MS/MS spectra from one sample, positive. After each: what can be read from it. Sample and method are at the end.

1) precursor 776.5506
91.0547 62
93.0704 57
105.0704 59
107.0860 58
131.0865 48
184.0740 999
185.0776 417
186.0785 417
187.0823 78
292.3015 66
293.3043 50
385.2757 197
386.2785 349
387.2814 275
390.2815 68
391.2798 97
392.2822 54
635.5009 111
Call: Tentatively the lipid PE 40:6 (C45H78NO8P, [M+H-H2O]+). The selected precursor is its M+2 isotope peak. tR 1209 s.

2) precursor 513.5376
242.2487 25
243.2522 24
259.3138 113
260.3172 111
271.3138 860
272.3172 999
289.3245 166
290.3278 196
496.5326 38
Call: Reads as inorganic or metal-containing ion. A better scan would help confirm this. tR 1210 s.

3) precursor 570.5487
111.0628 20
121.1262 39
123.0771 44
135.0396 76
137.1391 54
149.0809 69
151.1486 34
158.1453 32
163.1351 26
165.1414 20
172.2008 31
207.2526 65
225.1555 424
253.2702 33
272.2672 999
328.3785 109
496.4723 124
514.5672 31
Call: Tentative composition C35H72NO4+. A better scan would help confirm this. Much of the strong signal is not assigned to this ion. tR 1212 s.

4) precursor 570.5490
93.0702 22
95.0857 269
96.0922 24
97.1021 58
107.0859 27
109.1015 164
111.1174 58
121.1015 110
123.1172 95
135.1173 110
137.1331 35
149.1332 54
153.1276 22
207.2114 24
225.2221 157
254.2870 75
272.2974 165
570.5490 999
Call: Tentative composition C35H72NO4+. A better scan would help confirm this. tR 1220 s.

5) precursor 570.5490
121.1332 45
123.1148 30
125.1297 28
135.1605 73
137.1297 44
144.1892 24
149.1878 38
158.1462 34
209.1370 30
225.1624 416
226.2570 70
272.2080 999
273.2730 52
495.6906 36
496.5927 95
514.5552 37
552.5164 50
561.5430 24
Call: Tentative composition C35H72NO4+. A better scan would help confirm this. Much of the strong signal is not assigned to this ion. tR 1220 s.

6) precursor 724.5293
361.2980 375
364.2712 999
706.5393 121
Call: Tentative composition C41H75NO7P+. tR 1236 s.

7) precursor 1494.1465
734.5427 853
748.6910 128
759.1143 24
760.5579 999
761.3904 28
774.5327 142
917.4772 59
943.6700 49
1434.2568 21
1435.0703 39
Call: Tentative composition C80H164N2NaO16P2+. This ion alone may not settle the call. Much of the strong signal is not assigned to this ion. tR 1239 s.

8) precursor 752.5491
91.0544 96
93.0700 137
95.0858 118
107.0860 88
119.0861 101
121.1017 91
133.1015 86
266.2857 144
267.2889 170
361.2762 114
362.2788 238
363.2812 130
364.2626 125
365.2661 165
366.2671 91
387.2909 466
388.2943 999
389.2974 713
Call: Fragments with one fitting formula: 121.1017 C9H13+, 119.0861 C9H11+, 95.0858 C7H11+, 93.0700 C7H9+, 91.0544 C7H7+. tR 1239 s.

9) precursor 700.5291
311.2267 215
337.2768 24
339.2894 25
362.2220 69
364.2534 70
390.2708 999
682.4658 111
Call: Composition C39H75NO7P+; not identified further. A better scan would help confirm this. tR 1241 s.

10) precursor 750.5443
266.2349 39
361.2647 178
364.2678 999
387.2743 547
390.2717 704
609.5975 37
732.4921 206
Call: Tentative composition C43H77NO7P+. tR 1243 s.

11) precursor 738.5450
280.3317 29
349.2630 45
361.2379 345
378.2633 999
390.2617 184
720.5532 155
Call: Tentative composition C42H77NO7P+. A better scan would help confirm this. tR 1267 s.

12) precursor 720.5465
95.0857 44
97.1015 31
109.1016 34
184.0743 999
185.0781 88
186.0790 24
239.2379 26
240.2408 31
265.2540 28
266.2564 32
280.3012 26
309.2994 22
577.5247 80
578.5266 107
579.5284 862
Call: Precursor loses C2H8NO4P to 579.5284. Tentative composition C39H77NO8P+. The selected precursor is its M+2 isotope peak. tR 1272 s.

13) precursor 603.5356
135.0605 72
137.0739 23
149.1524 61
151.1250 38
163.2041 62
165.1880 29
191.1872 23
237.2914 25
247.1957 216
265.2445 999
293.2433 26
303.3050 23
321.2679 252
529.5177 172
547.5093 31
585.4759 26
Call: Tentative composition C39H71O4+. A better scan would help confirm this. Much of the strong signal is not assigned to this ion. tR 1275 s.

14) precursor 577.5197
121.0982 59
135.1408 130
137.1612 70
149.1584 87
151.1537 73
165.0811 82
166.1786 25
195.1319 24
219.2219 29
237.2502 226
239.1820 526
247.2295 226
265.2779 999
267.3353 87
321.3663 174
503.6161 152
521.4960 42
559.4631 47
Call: Tentative composition C37H69O4+. A better scan would help confirm this. Much of the strong signal is not assigned to this ion. tR 1277 s.

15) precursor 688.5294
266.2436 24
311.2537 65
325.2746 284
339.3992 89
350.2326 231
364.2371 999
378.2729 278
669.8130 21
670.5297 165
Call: Composition C38H75NO7P+; not identified further. A better scan would help confirm this. tR 1280 s.

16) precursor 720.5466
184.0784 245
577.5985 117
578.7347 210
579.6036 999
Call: Tentative composition C39H77NO8P+. The selected precursor is its M+2 isotope peak. tR 1281 s.

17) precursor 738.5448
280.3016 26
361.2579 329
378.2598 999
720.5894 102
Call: Tentative composition C42H77NO7P+. A better scan would help confirm this. tR 1286 s.

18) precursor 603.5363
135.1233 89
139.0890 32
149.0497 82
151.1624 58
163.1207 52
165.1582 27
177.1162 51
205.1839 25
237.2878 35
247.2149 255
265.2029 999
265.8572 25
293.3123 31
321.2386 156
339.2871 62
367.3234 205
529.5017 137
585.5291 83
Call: Main product ions: 529.5017 C36H65O2+, 367.3234 C23H43O3+. Tentative composition C39H71O4+. Much of the strong signal is not assigned to this ion. tR 1291 s.

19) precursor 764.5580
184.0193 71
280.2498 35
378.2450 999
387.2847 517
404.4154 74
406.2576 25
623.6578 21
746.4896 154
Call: Composition C44H79NO7P+; not identified further. Class: Glycerophospholipids. A better scan would help confirm this. tR 1292 s.

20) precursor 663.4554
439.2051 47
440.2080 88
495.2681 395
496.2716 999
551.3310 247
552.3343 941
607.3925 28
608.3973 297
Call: Assigned ions: 551.3310 C34H48O4P+, 495.2681 C30H40O4P+, 439.2051 C26H32O4P+. Likely Tris(2,4-di-tert-butylphenyl)phosphate, CC(C)(C)c1ccc(OP(=O)(Oc2ccc(C(C)(C)C)cc2C(C)(C)C)Oc2ccc(C(C)(C)C)cc2C(C)(C)C)c(C(C)(C)C)c1 (C42H63O4P, [M+H]+). tR 1293 s.

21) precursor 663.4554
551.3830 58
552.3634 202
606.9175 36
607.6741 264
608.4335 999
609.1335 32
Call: Composition C42H64O4P+; not identified further. A better scan would help confirm this. tR 1293 s.

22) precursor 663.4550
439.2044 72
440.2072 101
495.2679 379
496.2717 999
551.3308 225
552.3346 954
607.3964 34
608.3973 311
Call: Fragment formulas: 551.3308 C34H48O4P+, 495.2679 C30H40O4P+, 439.2044 C26H32O4P+. Likely Tris(2,4-di-tert-butylphenyl)phosphate, CC(C)(C)c1ccc(OP(=O)(Oc2ccc(C(C)(C)C)cc2C(C)(C)C)Oc2ccc(C(C)(C)C)cc2C(C)(C)C)c(C(C)(C)C)c1 (C42H63O4P, [M+H]+). tR 1312 s.

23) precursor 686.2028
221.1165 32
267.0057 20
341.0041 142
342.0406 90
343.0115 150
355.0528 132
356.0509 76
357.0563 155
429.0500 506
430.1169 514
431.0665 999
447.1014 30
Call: Reads as siloxane background ion. A better scan would help confirm this. tR 1318 s.

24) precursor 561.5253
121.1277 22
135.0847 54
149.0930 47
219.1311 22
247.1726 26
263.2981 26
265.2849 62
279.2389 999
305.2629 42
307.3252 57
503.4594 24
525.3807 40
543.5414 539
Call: Tentative composition C37H69O3+. A better scan would help confirm this. Much of the strong signal is not assigned to this ion. tR 1324 s.

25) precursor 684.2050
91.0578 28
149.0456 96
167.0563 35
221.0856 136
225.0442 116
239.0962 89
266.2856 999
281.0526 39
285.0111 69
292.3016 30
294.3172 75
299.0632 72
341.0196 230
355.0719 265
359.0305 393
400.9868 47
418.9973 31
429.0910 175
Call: Reads as siloxane background ion. tR 1325 s.

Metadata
Species: Homo sapiens
MS platform: LTQ Orbitrap Velos
Preparation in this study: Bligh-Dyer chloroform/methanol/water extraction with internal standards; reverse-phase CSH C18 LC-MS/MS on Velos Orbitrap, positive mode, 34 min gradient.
Treatment: mock infection
Material: cells
Strain: HEK293T-ACE2
Time: 24 h
Study: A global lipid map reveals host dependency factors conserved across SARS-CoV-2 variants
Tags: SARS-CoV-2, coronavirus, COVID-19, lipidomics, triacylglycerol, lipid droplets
